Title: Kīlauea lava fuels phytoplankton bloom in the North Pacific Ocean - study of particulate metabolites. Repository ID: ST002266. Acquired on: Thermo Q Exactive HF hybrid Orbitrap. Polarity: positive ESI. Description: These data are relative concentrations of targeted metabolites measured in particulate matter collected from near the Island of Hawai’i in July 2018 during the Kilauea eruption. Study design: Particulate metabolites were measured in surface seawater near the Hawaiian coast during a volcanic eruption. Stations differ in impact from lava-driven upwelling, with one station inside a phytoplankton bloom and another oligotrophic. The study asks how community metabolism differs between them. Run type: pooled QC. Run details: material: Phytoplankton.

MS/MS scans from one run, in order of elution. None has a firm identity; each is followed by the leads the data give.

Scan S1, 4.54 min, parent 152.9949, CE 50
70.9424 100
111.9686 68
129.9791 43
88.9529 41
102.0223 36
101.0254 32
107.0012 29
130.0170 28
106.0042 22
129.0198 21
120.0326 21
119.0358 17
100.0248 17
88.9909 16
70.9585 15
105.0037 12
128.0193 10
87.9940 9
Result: No confident match or formula. The spectrum may be mixed.

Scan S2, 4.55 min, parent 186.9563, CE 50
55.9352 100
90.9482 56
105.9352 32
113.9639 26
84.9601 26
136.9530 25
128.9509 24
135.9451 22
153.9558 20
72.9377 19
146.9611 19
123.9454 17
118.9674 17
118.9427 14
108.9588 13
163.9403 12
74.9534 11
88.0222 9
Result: Likely inorganic or metal-containing ion. Confidence 0.80.

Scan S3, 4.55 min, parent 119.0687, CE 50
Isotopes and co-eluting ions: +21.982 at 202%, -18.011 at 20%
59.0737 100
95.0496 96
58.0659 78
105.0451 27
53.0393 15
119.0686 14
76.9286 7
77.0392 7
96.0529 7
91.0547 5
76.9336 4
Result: The ion is C8H8N+. What was isolated is the M+1 isotope of that ion.

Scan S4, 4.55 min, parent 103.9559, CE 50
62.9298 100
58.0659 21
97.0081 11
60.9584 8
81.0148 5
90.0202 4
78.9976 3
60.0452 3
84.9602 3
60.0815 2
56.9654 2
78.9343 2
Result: Likely inorganic or metal-containing ion. A better scan would help confirm this. Confidence 0.78. The spectrum may be mixed.

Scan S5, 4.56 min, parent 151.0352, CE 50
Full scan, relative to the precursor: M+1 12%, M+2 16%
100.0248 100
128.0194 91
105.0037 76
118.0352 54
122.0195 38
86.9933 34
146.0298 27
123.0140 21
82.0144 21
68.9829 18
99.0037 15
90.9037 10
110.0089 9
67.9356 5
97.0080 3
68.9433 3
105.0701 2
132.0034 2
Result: Likely magnesium adduct ion: MgC5H7N2O2+. Confidence 0.69.

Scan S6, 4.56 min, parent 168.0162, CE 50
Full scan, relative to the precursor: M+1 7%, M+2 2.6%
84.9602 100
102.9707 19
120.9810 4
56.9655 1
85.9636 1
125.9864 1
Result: Likely inorganic or metal-containing ion. Confidence 0.80.

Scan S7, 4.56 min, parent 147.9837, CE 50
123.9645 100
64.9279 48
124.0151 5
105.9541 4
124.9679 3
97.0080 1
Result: Likely inorganic or metal-containing ion. Confidence 0.80. The spectrum may be mixed.

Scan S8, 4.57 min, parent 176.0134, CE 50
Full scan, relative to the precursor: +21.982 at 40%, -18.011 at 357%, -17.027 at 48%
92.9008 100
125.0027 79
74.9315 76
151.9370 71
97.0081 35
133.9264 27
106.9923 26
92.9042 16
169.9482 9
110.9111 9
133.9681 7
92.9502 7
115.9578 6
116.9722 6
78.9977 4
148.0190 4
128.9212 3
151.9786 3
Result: Likely inorganic or metal-containing ion. Confidence 0.80.

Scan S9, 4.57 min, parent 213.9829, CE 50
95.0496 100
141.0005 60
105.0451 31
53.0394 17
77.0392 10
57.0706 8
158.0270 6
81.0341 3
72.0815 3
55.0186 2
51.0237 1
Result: Unknown. The spectrum may be mixed.

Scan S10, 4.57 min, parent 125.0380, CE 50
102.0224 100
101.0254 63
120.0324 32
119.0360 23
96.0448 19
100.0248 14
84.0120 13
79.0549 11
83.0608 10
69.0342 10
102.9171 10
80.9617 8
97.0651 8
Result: Unassigned.

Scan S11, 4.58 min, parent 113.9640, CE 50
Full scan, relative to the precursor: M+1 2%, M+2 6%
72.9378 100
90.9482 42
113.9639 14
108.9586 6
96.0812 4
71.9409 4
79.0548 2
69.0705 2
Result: Likely iron adduct ion: FeC2H4NO+. Confidence 0.97.

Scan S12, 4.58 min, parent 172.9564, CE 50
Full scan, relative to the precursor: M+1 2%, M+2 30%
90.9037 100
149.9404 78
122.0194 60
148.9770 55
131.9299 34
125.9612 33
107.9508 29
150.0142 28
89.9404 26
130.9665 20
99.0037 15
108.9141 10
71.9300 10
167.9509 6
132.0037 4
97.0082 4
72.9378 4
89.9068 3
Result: Likely inorganic or metal-containing ion. Confidence 0.80.

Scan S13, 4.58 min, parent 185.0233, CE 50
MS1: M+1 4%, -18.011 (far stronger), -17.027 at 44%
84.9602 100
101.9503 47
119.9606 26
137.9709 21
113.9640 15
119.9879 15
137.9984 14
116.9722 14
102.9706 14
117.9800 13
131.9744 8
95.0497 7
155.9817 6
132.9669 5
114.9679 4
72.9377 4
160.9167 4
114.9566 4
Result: Likely inorganic or metal-containing ion. Confidence 0.80.

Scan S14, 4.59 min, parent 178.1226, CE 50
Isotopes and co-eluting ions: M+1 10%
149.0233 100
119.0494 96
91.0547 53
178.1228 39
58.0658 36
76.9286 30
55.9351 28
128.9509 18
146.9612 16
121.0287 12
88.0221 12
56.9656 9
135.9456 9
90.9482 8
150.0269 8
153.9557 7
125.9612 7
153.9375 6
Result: Ion formula probably C11H16NO+.

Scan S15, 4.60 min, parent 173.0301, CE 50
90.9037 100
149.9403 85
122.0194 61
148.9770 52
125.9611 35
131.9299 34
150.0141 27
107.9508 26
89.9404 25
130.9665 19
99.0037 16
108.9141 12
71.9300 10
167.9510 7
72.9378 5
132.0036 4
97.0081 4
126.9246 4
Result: Likely inorganic or metal-containing ion. Confidence 0.80. The spectrum may be mixed.

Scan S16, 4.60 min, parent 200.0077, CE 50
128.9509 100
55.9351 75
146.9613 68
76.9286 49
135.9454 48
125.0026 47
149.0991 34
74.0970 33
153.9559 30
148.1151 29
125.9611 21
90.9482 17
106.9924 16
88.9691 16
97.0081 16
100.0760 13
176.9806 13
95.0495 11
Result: Likely inorganic or metal-containing ion. Confidence 0.80. The spectrum may be mixed.

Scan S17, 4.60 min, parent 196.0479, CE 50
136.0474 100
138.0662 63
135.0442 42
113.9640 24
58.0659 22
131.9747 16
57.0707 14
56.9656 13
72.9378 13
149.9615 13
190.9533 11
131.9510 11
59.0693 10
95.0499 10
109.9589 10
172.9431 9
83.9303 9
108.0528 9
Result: No confident match or formula. The spectrum may be mixed.

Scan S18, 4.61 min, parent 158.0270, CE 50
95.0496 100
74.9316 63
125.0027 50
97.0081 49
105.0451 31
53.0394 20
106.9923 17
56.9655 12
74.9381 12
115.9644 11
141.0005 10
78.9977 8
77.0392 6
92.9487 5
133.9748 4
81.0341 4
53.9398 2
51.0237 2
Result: The ion is C6H8NO2S+. Some main peaks are unassigned, so the spectrum may be mixed. The spectrum may be mixed.

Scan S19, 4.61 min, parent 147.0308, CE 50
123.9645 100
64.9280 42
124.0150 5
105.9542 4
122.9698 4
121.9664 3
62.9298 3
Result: Likely inorganic or metal-containing ion. Confidence 0.80. The spectrum may be mixed.

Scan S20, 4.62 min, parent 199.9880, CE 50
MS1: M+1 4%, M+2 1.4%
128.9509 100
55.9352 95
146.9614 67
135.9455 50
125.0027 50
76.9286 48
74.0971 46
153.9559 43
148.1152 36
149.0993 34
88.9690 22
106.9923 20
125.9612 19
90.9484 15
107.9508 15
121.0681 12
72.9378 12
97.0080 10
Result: Likely inorganic or metal-containing ion. Confidence 0.80.

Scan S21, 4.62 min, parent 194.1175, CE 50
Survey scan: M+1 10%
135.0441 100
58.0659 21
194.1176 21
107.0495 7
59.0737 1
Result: [M]+ of C11H16NO2; best candidate, uncertain: (4-carboxyphenyl)methyl-trimethylazanium, C[N+](C)(C)Cc1ccc(C(=O)O)cc1. Confidence 0.58.
Candidates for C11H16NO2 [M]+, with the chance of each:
  (4-carboxyphenyl)methyl-trimethylazanium, C[N+](C)(C)Cc1ccc(C(=O)O)cc1 (0.58)
  (3-carboxyphenyl)methyl-trimethylazanium, C[N+](C)(C)Cc1cccc(C(=O)O)c1 (0.06)
  not listed (0.36)
Fragment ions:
  194.1176: precursor
  135.0441: C8H7O2+
  107.0495: C7H7O+
  58.0659: C3H8N+

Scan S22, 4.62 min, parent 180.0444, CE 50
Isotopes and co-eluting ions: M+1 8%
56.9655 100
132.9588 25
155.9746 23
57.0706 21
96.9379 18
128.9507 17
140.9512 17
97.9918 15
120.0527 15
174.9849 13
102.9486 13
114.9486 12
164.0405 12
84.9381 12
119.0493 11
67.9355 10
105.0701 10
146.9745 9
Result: Likely iron adduct ion: FeC5H16O3+. A better scan would help confirm this. Confidence 0.93.

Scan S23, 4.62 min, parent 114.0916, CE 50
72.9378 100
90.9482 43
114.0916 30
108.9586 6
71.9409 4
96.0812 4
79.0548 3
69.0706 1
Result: Ion formula probably C6H12NO+. Some main peaks are unassigned, so the spectrum may be mixed. The spectrum may be mixed.

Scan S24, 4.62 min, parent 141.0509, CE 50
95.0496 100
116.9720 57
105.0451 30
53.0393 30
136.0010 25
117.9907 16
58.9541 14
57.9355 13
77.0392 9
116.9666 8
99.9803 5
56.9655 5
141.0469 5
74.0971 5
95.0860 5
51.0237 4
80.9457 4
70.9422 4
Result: No annotation. The spectrum may be mixed.

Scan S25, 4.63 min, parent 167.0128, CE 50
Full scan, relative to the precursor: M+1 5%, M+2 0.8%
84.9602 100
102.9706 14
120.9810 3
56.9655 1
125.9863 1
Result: Likely calcium adduct ion: CaC5H7N2O2+. Confidence 0.83.
